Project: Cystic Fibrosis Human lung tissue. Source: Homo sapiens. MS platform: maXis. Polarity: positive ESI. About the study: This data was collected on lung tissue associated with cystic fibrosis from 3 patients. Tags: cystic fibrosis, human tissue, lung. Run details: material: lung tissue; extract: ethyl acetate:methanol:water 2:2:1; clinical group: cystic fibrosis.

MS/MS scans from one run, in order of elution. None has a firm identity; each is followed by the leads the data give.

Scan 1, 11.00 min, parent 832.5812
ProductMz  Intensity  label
146.9822  498
184.0732  786
341.3022  113  C21H41O3+
627.5325  160
628.5224  111
649.5134  345
650.5166  128
652.5978  98
774.4937  87
832.5800  1000  C46H84NNaO8P+ precursor
ID: Ion formula probably C46H84NNaO8P+. (p = 0.61)

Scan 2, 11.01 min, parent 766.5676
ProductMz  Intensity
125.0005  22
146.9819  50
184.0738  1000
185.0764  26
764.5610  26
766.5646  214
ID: Ion formula probably C44H81NO7P+. This scan alone may not settle the call. (p = 0.82)

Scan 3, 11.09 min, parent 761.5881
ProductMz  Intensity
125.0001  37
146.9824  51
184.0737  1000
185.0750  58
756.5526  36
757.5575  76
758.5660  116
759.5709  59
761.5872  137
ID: Likely the lipid PC 34:1 (C42H82NO8P, [M+H]+). What was isolated is the M+1 isotope of that ion. (p = 0.77)

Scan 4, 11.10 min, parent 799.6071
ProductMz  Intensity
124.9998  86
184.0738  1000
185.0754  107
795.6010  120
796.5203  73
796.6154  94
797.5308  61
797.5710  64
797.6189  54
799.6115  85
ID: Tentatively the lipid SM 39:5;O3 (C44H81N2O7P, [M+NH4]+). What was isolated is the M+1 isotope of that ion. (p = 0.53)

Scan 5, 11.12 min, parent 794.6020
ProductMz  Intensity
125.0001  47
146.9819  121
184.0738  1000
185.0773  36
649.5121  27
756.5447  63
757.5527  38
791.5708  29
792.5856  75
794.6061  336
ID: C46H85NO7P+; most likely C46H84NO7P as [M+H]+. No structure assigned. Class: Glycerophospholipids. This scan alone may not settle the call. (p = 0.87)

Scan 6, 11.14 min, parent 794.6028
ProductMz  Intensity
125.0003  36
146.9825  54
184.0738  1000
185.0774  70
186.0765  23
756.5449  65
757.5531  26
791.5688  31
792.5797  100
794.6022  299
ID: Ion formula probably C46H85NO7P+. (p = 0.63)

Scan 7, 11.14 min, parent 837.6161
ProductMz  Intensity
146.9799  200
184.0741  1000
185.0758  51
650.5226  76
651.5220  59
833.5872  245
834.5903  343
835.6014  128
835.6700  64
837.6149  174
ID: Ion formula probably C47H86N2O8P+. This ion alone may not settle the call. (p = 0.59)

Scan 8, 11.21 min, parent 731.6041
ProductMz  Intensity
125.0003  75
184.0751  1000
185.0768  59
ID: Ion formula C41H84N2O6P+; adduct and structure open. This scan alone may not settle the call. (p = 0.98)

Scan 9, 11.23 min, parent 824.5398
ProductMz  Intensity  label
146.9824  167
184.0735  1000
551.4984  85
573.4757  57
649.5092  75
756.5539  186
757.5443  86  C42H78O9P+ (loss of C3HNO)
810.6009  133
821.6339  65
824.5341  113
ID: Ion formula probably C45H79NO10P+. (p = 0.52)

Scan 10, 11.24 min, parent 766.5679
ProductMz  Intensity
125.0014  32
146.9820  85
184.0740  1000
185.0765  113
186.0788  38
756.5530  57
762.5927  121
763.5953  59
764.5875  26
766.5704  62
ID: Ion formula C44H81NO7P+; adduct and structure open. This scan alone may not settle the call. (p = 0.91)

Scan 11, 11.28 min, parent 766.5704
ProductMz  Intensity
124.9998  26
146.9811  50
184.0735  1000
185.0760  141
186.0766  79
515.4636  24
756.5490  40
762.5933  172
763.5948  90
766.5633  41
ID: Ion formula C44H81NO7P+; adduct and structure open. This scan alone may not settle the call. (p = 0.96)

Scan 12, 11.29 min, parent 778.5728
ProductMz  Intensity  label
146.9820  649
184.0726  1000
577.5161  296
599.5015  162  C39H67O4+
756.5569  121
774.5391  135
775.5361  183
775.6380  107
776.5563  140
778.5811  132  C45H81NO7P+ precursor
ID: Ion formula probably C45H81NO7P+. This ion alone may not settle the call. (p = 0.58)

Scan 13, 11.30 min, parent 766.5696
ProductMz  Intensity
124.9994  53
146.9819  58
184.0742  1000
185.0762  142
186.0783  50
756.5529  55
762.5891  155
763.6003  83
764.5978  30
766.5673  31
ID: Ion formula C44H81NO7P+; adduct and structure open. This scan alone may not settle the call. (p = 0.95)

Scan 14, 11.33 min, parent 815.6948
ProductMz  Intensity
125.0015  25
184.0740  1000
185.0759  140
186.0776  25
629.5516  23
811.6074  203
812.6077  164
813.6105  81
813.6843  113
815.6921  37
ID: Ion formula probably C47H94N2O6P+. What was isolated is the M+2 isotope of that ion. (p = 0.52)

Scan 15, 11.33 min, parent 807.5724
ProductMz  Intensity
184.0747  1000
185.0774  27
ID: Likely the lipid PC 38:6 (C46H80NO8P, [M+H]+). What was isolated is the M+1 isotope of that ion. (p = 0.76)
